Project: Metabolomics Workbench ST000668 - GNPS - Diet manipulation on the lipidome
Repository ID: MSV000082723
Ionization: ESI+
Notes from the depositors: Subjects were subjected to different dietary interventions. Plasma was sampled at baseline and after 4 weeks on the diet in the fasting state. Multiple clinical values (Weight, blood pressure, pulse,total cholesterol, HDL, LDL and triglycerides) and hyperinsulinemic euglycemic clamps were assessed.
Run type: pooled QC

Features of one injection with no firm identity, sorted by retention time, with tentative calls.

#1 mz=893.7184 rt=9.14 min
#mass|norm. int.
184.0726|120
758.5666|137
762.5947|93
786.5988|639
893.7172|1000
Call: Ion formula C55H98NaO7+; adduct and structure open. This ion alone may not settle the call.

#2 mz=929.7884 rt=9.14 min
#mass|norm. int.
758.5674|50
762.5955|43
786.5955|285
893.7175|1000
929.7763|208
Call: Ion formula C57H105N2O7+; adduct and structure open. This ion alone may not settle the call. Much of the strong signal is not assigned to this ion.

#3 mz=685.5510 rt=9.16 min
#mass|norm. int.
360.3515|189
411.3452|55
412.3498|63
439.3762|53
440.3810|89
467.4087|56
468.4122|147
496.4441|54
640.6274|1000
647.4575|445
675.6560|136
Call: Best ion formula, uncertain: C45H74NaO3+. A better scan would help confirm this. Much of the strong signal is not assigned to this ion.

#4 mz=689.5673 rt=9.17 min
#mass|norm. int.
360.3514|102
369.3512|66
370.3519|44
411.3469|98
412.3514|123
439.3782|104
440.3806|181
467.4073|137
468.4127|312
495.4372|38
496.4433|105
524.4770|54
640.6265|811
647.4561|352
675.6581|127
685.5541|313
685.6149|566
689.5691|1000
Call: Ion formula C41H78NaO6+; adduct and structure open. Much of the strong signal is not assigned to this ion.

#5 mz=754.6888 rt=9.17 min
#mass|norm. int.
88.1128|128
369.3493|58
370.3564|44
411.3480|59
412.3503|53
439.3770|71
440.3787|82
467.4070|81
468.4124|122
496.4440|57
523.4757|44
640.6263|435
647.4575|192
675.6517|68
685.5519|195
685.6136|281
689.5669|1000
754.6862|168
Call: Best ion formula, uncertain: C46H92NO6+. A better scan would help confirm this. Much of the strong signal is not assigned to this ion.

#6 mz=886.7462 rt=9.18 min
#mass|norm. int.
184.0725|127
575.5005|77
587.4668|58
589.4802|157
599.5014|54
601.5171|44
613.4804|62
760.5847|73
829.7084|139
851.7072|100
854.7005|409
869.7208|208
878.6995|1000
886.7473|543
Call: Ion formula C55H100NO7+; adduct and structure open. A better scan would help confirm this.
Fragment ions: 184.0725: C9H12O4+•; 575.5005: C37H67O4+; 587.4668: C37H63O5+; 589.4802: C37H65O5+; 599.5014: C39H67O4+; 601.5171: C39H69O4+; 613.4804: C39H65O5+; 829.7084: C52H95NO6+•; 851.7072: C55H95O6+ (loss of H2O + NH3); 854.7005: C54H94O7+•; 869.7208: C55H97O7+ (loss of NH3); 886.7473: C55H100NO7+ precursor

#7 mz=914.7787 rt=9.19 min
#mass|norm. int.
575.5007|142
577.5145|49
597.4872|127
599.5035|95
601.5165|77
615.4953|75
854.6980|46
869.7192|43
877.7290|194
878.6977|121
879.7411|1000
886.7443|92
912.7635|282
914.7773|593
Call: Best ion formula, uncertain: C57H104NO7+.
Fragment ions: 575.5007: C37H67O4+; 577.5145: C37H69O4+; 597.4872: C39H65O4+; 599.5035: C39H67O4+; 601.5165: C39H69O4+; 615.4953: C39H67O5+; 869.7192: C55H97O7+ (loss of C2H7N); 879.7411: C57H99O6+ (loss of H2O + NH3); 886.7443: C55H100NO7+ (loss of C2H4); 914.7773: C57H104NO7+ precursor

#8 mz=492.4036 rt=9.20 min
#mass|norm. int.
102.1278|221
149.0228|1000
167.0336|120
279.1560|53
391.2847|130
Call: Best ion formula, uncertain: C30H54NO4+. A better scan would help confirm this.
Fragment ions: 102.1278: C6H16N+; 149.0228: C8H5O3+; 167.0336: C8H7O4+; 391.2847: C24H39O4+ (loss of C6H15N)

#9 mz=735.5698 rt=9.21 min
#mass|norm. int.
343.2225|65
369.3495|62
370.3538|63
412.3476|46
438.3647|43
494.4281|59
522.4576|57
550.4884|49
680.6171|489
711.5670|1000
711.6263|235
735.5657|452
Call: Best ion formula, uncertain: C49H76NaO3+. This ion alone may not settle the call.

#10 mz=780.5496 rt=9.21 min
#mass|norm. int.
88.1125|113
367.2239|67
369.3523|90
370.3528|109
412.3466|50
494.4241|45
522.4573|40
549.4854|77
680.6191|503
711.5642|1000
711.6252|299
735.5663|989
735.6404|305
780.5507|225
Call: Best ion formula, uncertain: C42H80NNaO8P+. This ion alone may not settle the call.

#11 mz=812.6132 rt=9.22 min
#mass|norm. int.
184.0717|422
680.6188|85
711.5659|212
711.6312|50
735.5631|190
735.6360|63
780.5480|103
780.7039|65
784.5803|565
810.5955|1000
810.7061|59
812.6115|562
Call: Best ion formula, uncertain: C46H87NO8P+.

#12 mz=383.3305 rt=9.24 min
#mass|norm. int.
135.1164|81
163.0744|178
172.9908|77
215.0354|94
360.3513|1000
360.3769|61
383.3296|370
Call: Ion formula C27H43O+; adduct and structure open. A better scan would help confirm this. Much of the strong signal is not assigned to this ion.

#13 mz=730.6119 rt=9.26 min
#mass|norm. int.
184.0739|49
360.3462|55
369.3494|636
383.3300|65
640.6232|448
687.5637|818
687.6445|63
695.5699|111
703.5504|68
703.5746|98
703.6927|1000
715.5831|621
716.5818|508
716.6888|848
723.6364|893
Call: Best ion formula, uncertain: C49H80NO3+. Much of the strong signal is not assigned to this ion.

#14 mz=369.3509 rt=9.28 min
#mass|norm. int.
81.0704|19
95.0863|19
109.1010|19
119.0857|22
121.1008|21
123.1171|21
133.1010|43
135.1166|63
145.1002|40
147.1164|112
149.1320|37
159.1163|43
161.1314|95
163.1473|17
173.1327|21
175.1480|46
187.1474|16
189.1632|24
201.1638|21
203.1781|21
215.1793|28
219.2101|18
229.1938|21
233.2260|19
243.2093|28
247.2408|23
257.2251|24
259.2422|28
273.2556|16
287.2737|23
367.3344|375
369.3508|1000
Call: Ion formula C27H45+; adduct and structure open. Likely class: Steroids and steroid derivatives. May be an in-source fragment.
Fragment ions: 81.0704: C6H9+; 95.0863: C7H11+; 109.1010: C8H13+; 119.0857: C9H11+; 121.1008: C9H13+; 123.1171: C9H15+; 133.1010: C10H13+; 135.1166: C10H15+; 145.1002: C11H13+; 147.1164: C11H15+; 149.1320: C11H17+; 159.1163: C12H15+; 161.1314: C12H17+; 163.1473: C12H19+; 173.1327: C13H17+ (loss of C14H28); 175.1480: C13H19+ (loss of C14H26); 187.1474: C14H19+ (loss of C13H26); 189.1632: C14H21+ (loss of C13H24); 201.1638: C15H21+ (loss of C12H24); 203.1781: C15H23+ (loss of C12H22); 215.1793: C16H23+ (loss of C11H22); 219.2101: C16H27+ (loss of C11H18); 229.1938: C17H25+ (loss of C10H20); 233.2260: C17H29+ (loss of C10H16); 243.2093: C18H27+ (loss of C9H18); 247.2408: C18H31+ (loss of C9H14); 257.2251: C19H29+ (loss of C8H16); 259.2422: C19H31+ (loss of C8H14); 273.2556: C20H33+ (loss of C7H12); 287.2737: C21H35+ (loss of C6H10); 369.3508: C27H45+ precursor

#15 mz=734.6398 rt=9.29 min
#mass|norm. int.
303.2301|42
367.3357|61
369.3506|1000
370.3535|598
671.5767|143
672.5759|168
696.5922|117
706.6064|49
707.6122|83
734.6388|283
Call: Likely formula C49H80O3 ([M+NH4]+, ion C49H84NO3+).
Ranked candidates for C49H80O3 [M+NH4]+: CCCCCc1oc(C=CCCCCCCCCC(=O)OC2CCC3(C)C(=CCC4C3CCC3(C)C(C(C)CCCC(C)C)CCC43)C2)c(C)c1C 22%; CCCC=Cc1oc(CCCCCCCCCCC(=O)OC2CCC3(C)C(=CCC4C3CCC3(C)C(C(C)CCCC(C)C)CCC43)C2)c(C)c1C 20%; not listed 58%
Fragment ions: 303.2301: C20H31O2+; 367.3357: C27H43+; 369.3506: C27H45+; 671.5767: C47H75O2+ (loss of C2H9NO); 734.6388: C49H84NO3+ precursor

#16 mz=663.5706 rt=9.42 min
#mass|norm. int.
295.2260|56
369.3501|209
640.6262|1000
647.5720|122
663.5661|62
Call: Ion formula C45H75O3+; adduct and structure open. A better scan would help confirm this. Much of the strong signal is not assigned to this ion.
